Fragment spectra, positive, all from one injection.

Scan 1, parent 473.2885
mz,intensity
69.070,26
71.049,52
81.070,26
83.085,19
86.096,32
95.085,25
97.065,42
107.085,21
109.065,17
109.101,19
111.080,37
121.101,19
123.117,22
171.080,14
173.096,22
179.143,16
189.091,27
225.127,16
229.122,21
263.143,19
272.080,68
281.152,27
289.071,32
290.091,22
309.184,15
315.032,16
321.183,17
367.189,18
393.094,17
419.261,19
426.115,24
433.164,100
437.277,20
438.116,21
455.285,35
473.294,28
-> By mass alone: 123.117 C9H15+, 111.080 C7H11O+, 109.101 C8H13+, 109.065 C7H9O+, 107.085 C8H11+, 97.065 C6H9O+, 95.085 C7H11+, 86.096 C5H12N+, 83.085 C6H11+, 81.070 C6H9+, 71.049 C4H7O+, 69.070 C5H9+. Commonly read as 86.096 (leucine or isoleucine immonium), though other structures fit. No formula scored well. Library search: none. RT = 255 s

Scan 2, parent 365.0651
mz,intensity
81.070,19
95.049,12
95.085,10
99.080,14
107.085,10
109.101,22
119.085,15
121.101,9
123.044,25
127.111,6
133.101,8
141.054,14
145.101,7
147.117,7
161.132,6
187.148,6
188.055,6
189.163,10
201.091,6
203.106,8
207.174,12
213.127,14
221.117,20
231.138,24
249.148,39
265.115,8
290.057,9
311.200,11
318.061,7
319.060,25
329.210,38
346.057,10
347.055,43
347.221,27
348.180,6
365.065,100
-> Likely formula C20H12O7 ([M+H]+, ion C20H13O7+). RT = 263 s

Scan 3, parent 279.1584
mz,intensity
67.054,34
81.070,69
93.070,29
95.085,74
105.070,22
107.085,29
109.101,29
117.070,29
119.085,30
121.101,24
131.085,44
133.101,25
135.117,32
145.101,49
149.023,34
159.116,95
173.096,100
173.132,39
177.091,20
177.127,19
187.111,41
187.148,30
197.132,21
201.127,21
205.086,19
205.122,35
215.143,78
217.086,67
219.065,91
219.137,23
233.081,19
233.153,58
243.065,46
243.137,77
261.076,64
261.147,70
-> Precursor loses H2O to 261.147, 2 H2O to 243.137, CH2O2 to 233.153, CH2O2 + H2O to 215.143. By mass alone: 173.132 C13H17+, 159.116 C12H15+, 145.101 C11H13+, 135.117 C10H15+, 133.101 C10H13+, 131.085 C10H11+, 119.085 C9H11+, 117.070 C9H9+, 109.101 C8H13+, 107.085 C8H11+, 105.070 C8H9+, 95.085 C7H11+, 93.070 C7H9+, 81.070 C6H9+, 67.054 C5H7+. No formula scored well. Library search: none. RT = 259 s

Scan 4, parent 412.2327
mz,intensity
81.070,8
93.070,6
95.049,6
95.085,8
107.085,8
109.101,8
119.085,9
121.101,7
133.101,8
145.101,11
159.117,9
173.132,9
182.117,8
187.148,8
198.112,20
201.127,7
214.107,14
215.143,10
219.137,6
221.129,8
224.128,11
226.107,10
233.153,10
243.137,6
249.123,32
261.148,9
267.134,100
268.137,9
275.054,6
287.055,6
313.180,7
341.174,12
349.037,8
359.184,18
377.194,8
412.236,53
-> By mass alone: 173.132 C13H17+, 159.117 C12H15+, 145.101 C11H13+, 133.101 C10H13+, 119.085 C9H11+, 109.101 C8H13+, 107.085 C8H11+, 95.085 C7H11+, 95.049 C6H7O+, 93.070 C7H9+, 81.070 C6H9+. No formula scored well. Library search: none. RT = 257 s

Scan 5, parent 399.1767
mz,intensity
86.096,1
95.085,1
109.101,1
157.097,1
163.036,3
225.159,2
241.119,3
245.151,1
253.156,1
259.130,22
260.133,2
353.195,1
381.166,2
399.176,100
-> Likely formula C21H28O6 ([M+Na]+, ion C21H28NaO6+). RT = 256 s.
Ranked candidates for C21H28O6 [M+Na]+: Talarolutin C, CC1CC(=O)C2=C(O1)OC1(C)CCC3(O)C(C)(C)C4OC4C(=O)C3(C)C1C2 (0.13) | CC1CC2=C(CC3C(C)(CCC4(O)C(C)(C)C5OC5C(=O)C34C)O2)C(=O)O1 (0.05) | none of these (0.82)
Fragment ions: 163.036 C7H8NaO3+ | 241.119 C14H18NaO2+ | 245.151 C14H22NaO2+ | 259.130 C14H20NaO3+ | 381.166 C21H26NaO5+ loss of H2O | 399.176 precursor

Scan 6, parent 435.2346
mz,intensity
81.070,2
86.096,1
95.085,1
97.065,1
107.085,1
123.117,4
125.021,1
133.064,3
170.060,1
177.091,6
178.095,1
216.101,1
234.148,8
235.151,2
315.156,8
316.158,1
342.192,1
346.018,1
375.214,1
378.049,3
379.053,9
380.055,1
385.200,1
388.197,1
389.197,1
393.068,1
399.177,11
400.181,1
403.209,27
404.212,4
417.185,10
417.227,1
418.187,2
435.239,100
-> Precursor loses CH4O to 403.209. By mass alone: 123.117 C9H15+, 81.070 C6H9+. No formula scored well. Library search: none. RT = 261 s

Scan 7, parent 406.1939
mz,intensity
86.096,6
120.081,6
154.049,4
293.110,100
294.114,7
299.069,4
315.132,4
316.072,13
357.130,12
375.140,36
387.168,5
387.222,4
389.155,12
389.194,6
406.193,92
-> By mass alone: 120.081 C8H10N+, 86.096 C5H12N+. Tentative formulas, best first: C18H29N3NaO6+ (71% of fragment height). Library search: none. RT = 254 s

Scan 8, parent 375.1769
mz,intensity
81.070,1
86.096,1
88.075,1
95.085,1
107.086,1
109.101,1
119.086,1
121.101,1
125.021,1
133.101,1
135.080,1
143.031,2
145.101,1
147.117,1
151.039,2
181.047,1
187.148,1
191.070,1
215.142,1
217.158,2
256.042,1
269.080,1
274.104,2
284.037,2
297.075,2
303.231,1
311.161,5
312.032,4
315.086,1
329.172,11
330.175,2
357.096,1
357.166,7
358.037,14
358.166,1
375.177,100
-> Ion formula probably C19H28NaO6+. RT = 262 s.
Fragment ions: 81.070 C6H9+ | 95.085 C7H11+ | 107.086 C8H11+ | 109.101 C8H13+ | 119.086 C9H11+ | 125.021 C4H6NaO3+ | 133.101 C10H13+ | 135.080 C9H11O+ | 143.031 C4H8NaO4+ | 145.101 C11H13+ | 147.117 C11H15+ | 151.039 C8H7O3+ | 181.047 C7H10NaO4+ | 187.148 C14H19+ | 191.070 C11H11O3+ | 215.142 C15H19O+ | 217.158 C15H21O+ | 311.161 C18H24NaO3+ loss of CH2O2 + H2O | 329.172 C18H26NaO4+ loss of CH2O2 | 357.166 C19H26NaO5+ loss of H2O | 375.177 precursor

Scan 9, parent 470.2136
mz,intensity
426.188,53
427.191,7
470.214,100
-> Likely formula C24H33NO7 ([M+Na]+, ion C24H33NNaO7+). RT = 261 s.
Fragment ions: 426.188 C22H29NNaO6+ loss of C2H4O | 470.214 precursor

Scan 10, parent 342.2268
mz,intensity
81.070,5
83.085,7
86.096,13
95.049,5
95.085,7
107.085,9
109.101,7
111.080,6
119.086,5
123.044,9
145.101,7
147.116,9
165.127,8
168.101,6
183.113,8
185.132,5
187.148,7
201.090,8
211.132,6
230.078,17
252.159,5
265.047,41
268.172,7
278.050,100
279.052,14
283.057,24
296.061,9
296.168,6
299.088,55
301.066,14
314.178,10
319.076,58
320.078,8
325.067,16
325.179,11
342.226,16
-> Ion formula C18H32NO5+; adduct and structure open. A better scan would help confirm this. Some main peaks are unassigned, so the spectrum may be mixed. RT = 257 s

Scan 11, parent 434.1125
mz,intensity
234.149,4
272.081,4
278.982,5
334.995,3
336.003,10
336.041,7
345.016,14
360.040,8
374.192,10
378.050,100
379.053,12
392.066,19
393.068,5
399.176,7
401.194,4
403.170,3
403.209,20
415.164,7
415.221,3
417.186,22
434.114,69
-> Precursor loses C3H6 to 392.066, C4H8 to 378.050. No formula scored well. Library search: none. RT = 264 s

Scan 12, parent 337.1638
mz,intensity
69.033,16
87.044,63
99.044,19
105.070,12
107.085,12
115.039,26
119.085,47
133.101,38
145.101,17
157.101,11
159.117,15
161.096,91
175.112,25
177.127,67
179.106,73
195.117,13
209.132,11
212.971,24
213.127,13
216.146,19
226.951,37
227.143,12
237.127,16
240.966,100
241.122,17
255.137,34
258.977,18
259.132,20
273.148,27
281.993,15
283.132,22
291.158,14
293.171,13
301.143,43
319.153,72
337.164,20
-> Likely formula C18H24O6 ([M+H]+, ion C18H25O6+). RT = 261 s.
Ranked candidates for C18H24O6 [M+H]+: Dihydrotetrodecamycin, CC1OC(=O)C2=C1OC1C(O)C3(O)CCCCC3C(C)(C2=O)C1C (0.05) | CC(CCC(=O)O)C1=CCC2(C)OC3=C(CC12)C(=O)C(O)CC3O (in silico) (0.03) | none of these (0.92)
Fragment ions: 69.033 C4H5O+ | 87.044 C4H7O2+ | 99.044 C5H7O2+ | 105.070 C8H9+ | 107.085 C8H11+ | 115.039 C5H7O3+ | 119.085 C9H11+ | 133.101 C10H13+ | 145.101 C11H13+ | 157.101 C12H13+ | 159.117 C12H15+ | 161.096 C11H13O+ | 175.112 C12H15O+ | 177.127 C12H17O+ | 179.106 C11H15O2+ | 195.117 C15H15+ | 209.132 C16H17+ | 213.127 C15H17O+ | 227.143 C16H19O+ | 237.127 C17H17O+ | 241.122 C16H17O2+ loss of C2H8O4 | 255.137 C17H19O2+ loss of CH6O4 | 259.132 C16H19O3+ loss of C2H6O3 | 273.148 C17H21O3+ loss of CH2O2 + H2O | 283.132 C18H19O3+ loss of 3 H2O | 291.158 C17H23O4+ loss of CH2O2 | 301.143 C18H21O4+ loss of 2 H2O | 319.153 C18H23O5+ loss of H2O | 337.164 precursor

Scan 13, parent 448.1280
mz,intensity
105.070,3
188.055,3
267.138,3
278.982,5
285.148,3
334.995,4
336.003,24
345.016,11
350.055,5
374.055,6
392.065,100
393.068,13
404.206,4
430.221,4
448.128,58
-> Likely metal adduct ion. RT = 258 s

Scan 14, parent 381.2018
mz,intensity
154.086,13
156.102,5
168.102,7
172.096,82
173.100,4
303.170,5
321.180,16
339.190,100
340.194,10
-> Ion formula probably C19H29N2O6+. RT = 264 s.
Fragment ions: 154.086 C8H12NO2+ | 156.102 C8H14NO2+ | 168.102 C9H14NO2+ | 172.096 C8H14NO3+ | 303.170 C17H23N2O3+ loss of C2H6O3 | 321.180 C17H25N2O4+ loss of C2H4O2 | 339.190 C17H27N2O5+ loss of C2H2O

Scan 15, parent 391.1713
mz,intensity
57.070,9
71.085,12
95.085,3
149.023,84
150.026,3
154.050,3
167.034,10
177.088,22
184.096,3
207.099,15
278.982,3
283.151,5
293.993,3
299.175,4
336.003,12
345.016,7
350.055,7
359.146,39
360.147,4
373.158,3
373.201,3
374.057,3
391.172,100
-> Likely formula C19H28O7 ([M+Na]+, ion C19H28NaO7+). RT = 260 s.
Fragment ions: 57.070 C4H9+ | 71.085 C5H11+ | 149.023 C8H5O3+ | 167.034 C8H7O4+ | 177.088 C9H14NaO2+ | 207.099 C10H16NaO3+ | 283.151 C13H24NaO5+ | 359.146 C18H24NaO6+ loss of CH4O | 391.172 precursor

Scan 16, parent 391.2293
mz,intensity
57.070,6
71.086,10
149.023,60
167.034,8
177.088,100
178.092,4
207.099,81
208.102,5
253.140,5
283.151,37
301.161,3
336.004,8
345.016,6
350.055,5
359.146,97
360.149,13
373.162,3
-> [M+H]+ of C15H30N6O6; probably Hexa(methoxymethyl)melamine, COCN(COC)c1nc(N(COC)COC)nc(N(COC)COC)n1 or a near isomer. RT = 263 s.
Ranked candidates for C15H30N6O6 [M+H]+: Hexa(methoxymethyl)melamine, COCN(COC)c1nc(N(COC)COC)nc(N(COC)COC)n1 (0.43) | none of these (0.57)
Fragment ions: 57.070 C4H9+ | 71.086 C5H11+ | 149.023 C8H5O3+ | 167.034 C8H7O4+ | 177.088 C7H9N6+ | 207.099 C8H11N6O+

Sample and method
Species: Alternaria
Instrument: Q Exactive
This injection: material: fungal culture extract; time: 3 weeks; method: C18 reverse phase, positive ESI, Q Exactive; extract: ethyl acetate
Study: Chemical and Genetic Fungal Diversity
